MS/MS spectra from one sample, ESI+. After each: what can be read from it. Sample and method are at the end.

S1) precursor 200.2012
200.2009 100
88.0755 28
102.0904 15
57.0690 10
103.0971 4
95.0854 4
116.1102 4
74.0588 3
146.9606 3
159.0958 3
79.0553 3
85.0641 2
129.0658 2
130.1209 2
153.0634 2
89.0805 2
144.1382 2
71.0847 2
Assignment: Likely formula C12H25NO ([M+H]+, ion C12H26NO+). A better scan would help confirm this. (p = 0.86). Eluted at 556 s.
Possible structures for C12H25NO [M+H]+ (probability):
- 0.44 Dodecanamide, CCCCCCCCCCCC(N)=O
- 0.56 not listed

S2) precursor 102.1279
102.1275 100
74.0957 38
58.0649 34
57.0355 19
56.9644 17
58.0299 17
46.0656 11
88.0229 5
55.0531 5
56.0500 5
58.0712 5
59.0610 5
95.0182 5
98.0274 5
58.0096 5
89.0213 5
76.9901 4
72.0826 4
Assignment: Mass differences fit C2H4 to 74.0957, C4H8 to 46.0656. Peaks explained: 74.0957 C4H12N+, 58.0649 C3H8N+, 46.0656 C2H8N+. [M+H]+ of C6H15N; best candidate, uncertain: Triethylamine, CCN(CC)CC. Eluted at 550 s.

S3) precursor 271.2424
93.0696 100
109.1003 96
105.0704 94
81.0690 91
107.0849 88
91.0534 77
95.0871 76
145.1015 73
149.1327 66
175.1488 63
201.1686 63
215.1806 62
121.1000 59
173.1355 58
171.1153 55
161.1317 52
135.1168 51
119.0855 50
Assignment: Mass differences fit C4H8 to 215.1806. Low-mass fragments fit 109.1003 C8H13+, 107.0849 C8H11+, 105.0704 C8H9+, 93.0696 C7H9+, 81.0690 C6H9+. Formula candidates: C20H31+ (72% of fragment height). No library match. Eluted at 555 s.

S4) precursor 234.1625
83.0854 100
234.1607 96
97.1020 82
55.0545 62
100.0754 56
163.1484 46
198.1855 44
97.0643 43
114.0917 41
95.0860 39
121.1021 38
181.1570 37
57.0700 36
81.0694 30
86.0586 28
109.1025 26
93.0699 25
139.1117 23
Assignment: Mass differences fit HCl to 198.1855. Best ion formula, uncertain: C12H25ClNO+. (p = 0.54). Eluted at 550 s.
Possible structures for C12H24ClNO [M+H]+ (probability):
- 0.37 12-chlorododecanamide, NC(=O)CCCCCCCCCCCCl
- 0.63 not listed

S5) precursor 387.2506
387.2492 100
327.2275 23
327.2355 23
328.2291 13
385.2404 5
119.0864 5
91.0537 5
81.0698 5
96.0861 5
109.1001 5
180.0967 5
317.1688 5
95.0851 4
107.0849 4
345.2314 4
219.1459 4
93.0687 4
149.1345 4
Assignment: Fragments: 327.2275 C20H32NaO2+, 119.0864 C9H11+, 107.0849 C8H11+, 95.0851 C7H11+, 91.0537 C7H7+, 81.0698 C6H9+. Best ion formula, uncertain: C22H36NaO4+. Eluted at 545 s.

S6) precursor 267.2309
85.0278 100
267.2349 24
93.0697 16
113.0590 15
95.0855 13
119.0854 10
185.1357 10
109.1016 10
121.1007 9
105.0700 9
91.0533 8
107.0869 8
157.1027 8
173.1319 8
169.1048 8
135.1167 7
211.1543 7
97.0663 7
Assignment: Assigned ions: 119.0854 C9H11+, 113.0590 C6H9O2+, 109.1016 C8H13+, 95.0855 C7H11+, 93.0697 C7H9+, 85.0278 C4H5O2+. Best ion formula, uncertain: C17H31O2+. (p = 0.88). Eluted at 542 s.
Possible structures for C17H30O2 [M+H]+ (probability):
- 0.46 Hydroprene, CCOC(=O)C=C(C)C=CCC(C)CCCC(C)C
- 0.54 not listed

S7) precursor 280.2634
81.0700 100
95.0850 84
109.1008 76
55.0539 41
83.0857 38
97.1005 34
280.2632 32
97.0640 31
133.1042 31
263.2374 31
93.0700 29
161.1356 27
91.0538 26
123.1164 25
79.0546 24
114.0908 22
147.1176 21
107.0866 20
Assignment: Mass differences fit NH3 to 263.2374. Fragment formulas: 95.0850 C7H11+, 81.0700 C6H9+. A weak lead: FA 18:2 amide, C18H33NO, [M+H]+. (p = 0.63). Eluted at 559 s.

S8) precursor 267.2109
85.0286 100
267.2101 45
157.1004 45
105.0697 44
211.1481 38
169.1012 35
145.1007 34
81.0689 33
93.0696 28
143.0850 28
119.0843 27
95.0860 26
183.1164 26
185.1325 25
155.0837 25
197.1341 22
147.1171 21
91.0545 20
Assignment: Mass differences fit C4H8 to 211.1481. Likely formula C20H30O2 ([M+H-2H2O]+, ion C20H27+). (p = 0.75). Eluted at 547 s.

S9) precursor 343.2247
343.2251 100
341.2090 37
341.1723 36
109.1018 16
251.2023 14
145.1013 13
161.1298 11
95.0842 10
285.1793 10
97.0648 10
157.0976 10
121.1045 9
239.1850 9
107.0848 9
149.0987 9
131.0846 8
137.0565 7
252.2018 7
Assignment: Best ion formula, uncertain: C22H31O3+. A better scan would help confirm this. Eluted at 541 s.

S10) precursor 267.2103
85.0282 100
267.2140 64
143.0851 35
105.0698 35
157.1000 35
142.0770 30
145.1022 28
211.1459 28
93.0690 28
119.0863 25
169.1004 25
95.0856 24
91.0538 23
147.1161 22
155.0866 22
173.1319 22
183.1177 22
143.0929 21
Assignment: Low-mass fragments fit 169.1004 C13H13+, 143.0851 C11H11+, 119.0863 C9H11+, 105.0698 C8H9+, 93.0690 C7H9+. No confident formula. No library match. Eluted at 549 s.

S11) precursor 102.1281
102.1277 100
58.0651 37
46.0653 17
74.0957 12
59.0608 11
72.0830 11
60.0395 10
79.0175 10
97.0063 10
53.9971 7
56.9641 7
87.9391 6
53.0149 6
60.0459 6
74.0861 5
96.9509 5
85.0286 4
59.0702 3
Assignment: Mass differences fit C4H8 to 46.0653. The ion is C6H16N+. A better scan would help confirm this. Eluted at 535 s.

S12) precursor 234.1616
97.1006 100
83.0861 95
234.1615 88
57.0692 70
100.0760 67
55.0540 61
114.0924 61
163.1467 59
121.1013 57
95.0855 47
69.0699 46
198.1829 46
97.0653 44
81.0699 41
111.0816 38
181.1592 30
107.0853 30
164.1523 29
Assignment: Best ion formula, uncertain: C12H25ClNO+. (p = 0.54). Eluted at 548 s.
Possible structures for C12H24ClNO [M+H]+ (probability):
- 0.37 12-chlorododecanamide, NC(=O)CCCCCCCCCCCCl
- 0.63 not listed

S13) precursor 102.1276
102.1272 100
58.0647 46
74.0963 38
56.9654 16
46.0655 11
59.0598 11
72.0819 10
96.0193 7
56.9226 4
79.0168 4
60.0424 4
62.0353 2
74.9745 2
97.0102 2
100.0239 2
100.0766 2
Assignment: Mass differences fit C2H4 to 74.0963, C4H8 to 46.0655. [M+H]+ of C6H15N; best candidate, uncertain: Triethylamine, CCN(CC)CC. Likely class: Organonitrogen compounds. A better scan would help confirm this. (p = 0.63). Eluted at 552 s.
Possible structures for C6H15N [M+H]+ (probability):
- 0.63 Triethylamine, CCN(CC)CC
- 0.37 not listed

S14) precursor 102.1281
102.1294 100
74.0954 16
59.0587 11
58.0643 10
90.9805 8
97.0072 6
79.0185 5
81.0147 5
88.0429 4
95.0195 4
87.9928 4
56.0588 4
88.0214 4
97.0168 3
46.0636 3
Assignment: Low-mass fragments fit 58.0643 C3H8N+. No confident formula. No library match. Eluted at 536 s.

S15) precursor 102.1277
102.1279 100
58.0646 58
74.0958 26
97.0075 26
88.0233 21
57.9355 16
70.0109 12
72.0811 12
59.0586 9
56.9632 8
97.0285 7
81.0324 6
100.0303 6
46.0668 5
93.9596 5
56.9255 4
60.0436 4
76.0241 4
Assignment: Mass differences fit C2H4 to 74.0958. Fragments: 74.0958 C4H12N+, 72.0811 C4H10N+, 58.0646 C3H8N+. [M+H]+ of C6H15N; best candidate, uncertain: Triethylamine, CCN(CC)CC. Eluted at 537 s.

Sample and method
Species: Dictyotales
Acquired on: UHPLC-ESI-MS qTof
Preparation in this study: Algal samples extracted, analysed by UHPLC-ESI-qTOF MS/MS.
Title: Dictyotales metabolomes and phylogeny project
